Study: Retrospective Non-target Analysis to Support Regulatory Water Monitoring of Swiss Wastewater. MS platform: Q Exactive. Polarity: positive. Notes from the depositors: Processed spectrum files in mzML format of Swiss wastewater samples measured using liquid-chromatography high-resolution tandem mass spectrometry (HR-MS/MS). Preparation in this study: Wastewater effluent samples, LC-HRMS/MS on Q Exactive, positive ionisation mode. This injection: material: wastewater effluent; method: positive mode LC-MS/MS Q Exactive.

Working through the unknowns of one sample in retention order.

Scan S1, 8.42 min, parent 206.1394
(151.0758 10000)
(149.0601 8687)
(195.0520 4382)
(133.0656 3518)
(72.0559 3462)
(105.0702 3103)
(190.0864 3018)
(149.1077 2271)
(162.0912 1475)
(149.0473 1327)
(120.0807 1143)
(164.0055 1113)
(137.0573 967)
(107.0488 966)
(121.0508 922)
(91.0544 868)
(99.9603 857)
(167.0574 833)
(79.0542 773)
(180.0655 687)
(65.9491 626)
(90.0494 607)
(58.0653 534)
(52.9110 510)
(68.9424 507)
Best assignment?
Fragments with one fitting formula: 149.1077 C9H13N2+, 72.0559 C2H6N3+, 58.0653 C3H8N+. Formula: undetermined. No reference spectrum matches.

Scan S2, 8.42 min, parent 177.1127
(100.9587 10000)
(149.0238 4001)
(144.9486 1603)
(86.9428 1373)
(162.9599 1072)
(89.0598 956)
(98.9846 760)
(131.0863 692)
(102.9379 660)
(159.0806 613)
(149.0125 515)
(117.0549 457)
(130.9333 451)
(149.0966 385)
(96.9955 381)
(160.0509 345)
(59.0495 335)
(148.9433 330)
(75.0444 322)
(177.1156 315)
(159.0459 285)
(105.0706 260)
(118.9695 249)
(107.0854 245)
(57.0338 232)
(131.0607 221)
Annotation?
Best ion formula, uncertain: C8H17O4+. This spectrum alone may not be enough to confirm it. Some main peaks are unassigned, so the spectrum may be mixed.

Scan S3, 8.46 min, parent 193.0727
(193.0727 10000) <precursor>
(180.0409 1249)
(152.0459 1153) <C6H6N3O2+>
(175.0620 646) <C8H7N4O+>
(175.1528 75)
(107.0244 60) <C5H3N2O+>
Which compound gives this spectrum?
The ion is C8H9N4O2+. (p = 0.99)

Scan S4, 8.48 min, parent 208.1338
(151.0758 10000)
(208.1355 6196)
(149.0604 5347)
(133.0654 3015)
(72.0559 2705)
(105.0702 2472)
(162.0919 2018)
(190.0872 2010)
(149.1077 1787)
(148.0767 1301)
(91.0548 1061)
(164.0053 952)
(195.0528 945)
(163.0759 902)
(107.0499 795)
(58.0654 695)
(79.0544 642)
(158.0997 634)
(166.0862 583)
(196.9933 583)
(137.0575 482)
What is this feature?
Mass differences fit C2H6O to 162.0919, C3H9N to 149.0604. Fragments with one fitting formula: 151.0758 C9H11O2+, 149.1077 C9H13N2+, 107.0499 C7H7O+, 105.0702 C8H9+, 91.0548 C7H7+, 79.0544 C6H7+, 72.0559 C2H6N3+, 58.0654 C3H8N+. Formula candidates: C12H18NO2+ 0.49. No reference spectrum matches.

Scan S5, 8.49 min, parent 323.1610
(88.0396 10000) <C3H6NO2+>
(89.0600 4302) <C4H9O2+>
(133.0863 3000) <C6H13O3+>
(239.1490 1368)
(83.0607 556) <C4H7N2+>
(96.0686 554)
(87.0444 385)
(177.1130 377)
(195.1235 359)
(192.8477 339)
(264.8951 270)
(57.0195 216)
What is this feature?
Likely Etifenin, CCc1cccc(CC)c1NC(=O)CN(CC(=O)O)CC(=O)O (C16H22N2O5, [M+H]+). (p = 0.78).
Structure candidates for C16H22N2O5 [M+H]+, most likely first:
  Etifenin, CCc1cccc(CC)c1NC(=O)CN(CC(=O)O)CC(=O)O, p=78%
  other, p=22%

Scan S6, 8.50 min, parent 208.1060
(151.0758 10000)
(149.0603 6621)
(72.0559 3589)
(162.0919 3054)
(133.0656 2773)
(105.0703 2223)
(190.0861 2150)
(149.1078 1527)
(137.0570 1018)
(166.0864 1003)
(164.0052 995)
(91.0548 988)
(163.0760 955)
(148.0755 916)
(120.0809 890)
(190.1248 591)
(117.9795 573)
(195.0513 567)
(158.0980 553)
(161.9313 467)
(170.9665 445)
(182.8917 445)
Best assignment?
Fragments with one fitting formula: 72.0559 C2H6N3+. Formula: undetermined. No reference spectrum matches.

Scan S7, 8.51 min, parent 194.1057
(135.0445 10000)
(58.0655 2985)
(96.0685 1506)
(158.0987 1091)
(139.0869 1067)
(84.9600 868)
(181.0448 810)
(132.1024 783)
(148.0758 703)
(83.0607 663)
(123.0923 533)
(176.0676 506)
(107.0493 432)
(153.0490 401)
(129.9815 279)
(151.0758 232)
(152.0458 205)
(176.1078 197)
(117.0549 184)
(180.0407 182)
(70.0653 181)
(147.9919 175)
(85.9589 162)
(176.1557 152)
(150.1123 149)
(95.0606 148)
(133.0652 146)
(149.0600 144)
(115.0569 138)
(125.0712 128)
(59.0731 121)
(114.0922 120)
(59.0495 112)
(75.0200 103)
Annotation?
Fragments with one fitting formula: 148.0758 C9H10NO+, 139.0869 C7H11N2O+, 123.0923 C7H11N2+, 83.0607 C4H7N2+, 58.0655 C3H8N+. Formula: undetermined. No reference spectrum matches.

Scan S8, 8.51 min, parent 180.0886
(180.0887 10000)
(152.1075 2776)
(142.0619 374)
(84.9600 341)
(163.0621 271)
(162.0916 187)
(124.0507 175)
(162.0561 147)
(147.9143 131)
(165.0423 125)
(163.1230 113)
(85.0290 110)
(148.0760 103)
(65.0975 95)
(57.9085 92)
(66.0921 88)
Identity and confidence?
Fragments with one fitting formula: 124.0507 C5H6N3O+. Formula: undetermined. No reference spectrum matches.

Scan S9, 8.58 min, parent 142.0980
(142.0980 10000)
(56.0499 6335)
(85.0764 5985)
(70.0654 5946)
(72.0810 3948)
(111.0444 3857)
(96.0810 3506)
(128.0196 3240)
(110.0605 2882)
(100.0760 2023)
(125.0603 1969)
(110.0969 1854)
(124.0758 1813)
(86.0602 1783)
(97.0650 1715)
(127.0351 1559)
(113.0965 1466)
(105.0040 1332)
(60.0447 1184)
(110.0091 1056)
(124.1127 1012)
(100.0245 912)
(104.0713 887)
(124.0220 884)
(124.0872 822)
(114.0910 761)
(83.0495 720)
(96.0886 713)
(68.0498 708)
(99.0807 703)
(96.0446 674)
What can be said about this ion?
The ion is C6H12N3O+. Possibly formed in the source.

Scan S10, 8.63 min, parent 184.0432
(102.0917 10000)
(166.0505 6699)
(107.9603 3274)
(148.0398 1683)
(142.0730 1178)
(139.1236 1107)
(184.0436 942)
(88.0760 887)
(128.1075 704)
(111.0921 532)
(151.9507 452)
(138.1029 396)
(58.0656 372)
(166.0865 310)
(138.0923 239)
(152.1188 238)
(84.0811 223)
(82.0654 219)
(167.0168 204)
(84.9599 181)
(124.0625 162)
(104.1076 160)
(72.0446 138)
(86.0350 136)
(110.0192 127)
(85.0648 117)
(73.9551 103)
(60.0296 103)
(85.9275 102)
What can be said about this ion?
Formula: undetermined. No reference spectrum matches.

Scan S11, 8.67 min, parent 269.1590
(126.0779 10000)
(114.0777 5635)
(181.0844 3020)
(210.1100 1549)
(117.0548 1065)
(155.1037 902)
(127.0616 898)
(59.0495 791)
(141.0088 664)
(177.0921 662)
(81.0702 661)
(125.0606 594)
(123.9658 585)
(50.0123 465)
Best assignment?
Fragments with one fitting formula: 81.0702 C6H9+, 59.0495 C3H7O+. Formula: undetermined. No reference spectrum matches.

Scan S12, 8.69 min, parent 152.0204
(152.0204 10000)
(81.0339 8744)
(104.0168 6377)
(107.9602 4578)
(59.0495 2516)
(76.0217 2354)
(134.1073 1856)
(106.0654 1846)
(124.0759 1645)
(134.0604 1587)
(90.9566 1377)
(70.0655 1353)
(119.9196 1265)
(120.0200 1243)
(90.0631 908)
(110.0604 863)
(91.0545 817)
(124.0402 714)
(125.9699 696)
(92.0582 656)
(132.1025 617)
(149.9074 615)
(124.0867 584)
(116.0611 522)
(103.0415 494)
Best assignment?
Best ion formula, uncertain: C4H10NOS2+. This scan alone may not settle the call.

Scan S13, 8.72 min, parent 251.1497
(59.0496 10000) <C3H7O+>
(117.0550 4343) <C5H9O3+>
(98.9845 2119)
(89.0601 163)
(71.0494 161)
(77.0601 146)
(57.0339 115)
Identity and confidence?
Ion C11H23O6+, likely [M+H]+ of C11H22O6; structure open. (p = 0.84)

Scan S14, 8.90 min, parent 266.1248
(150.0779 10000) <C6H8N5+>
(157.0502 3914)
(59.0495 3594) <C3H7O+>
(60.0528 1825)
(117.0554 1094) <C5H9O3+>
(248.1291 632)
(137.0849 576)
(256.7957 575)
(221.1268 555)
(206.7778 540)
(99.0440 510) <C5H7O2+>
(54.0425 453)
Best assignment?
Best ion formula, uncertain: C11H16N5O3+. (p = 0.67).
Structure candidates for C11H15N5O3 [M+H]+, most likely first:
  N6-Methyl-deoxyadenosine, CNc1ncnc2c1ncn2C1CC(O)C(CO)O1, p=18%
  2-(hydroxymethyl)-5-(6-imino-3-methylpurin-9-yl)oxolan-3-ol, Cn1cnc(=N)c2ncn(C3CC(O)C(CO)O3)c21, p=7%
  other, p=75%

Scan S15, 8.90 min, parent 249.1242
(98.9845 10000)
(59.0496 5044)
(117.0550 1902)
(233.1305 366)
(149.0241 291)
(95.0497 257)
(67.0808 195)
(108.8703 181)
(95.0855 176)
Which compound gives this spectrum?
Fragments with one fitting formula: 117.0550 C5H9O3+, 59.0496 C3H7O+. Formula: undetermined. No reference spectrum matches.

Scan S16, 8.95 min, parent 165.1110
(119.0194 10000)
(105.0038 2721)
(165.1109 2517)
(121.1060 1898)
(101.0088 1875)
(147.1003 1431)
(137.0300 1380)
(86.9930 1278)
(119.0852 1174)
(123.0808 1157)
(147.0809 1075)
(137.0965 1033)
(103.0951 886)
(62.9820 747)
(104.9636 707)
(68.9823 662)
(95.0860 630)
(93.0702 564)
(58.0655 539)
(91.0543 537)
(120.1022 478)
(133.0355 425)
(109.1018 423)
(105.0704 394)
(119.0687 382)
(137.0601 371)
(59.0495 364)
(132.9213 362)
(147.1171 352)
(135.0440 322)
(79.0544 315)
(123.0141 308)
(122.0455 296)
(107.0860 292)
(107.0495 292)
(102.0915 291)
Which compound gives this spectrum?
Mass differences fit H2O to 147.1003. Fragments with one fitting formula: 58.0655 C3H8N+. Formula: undetermined. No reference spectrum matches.
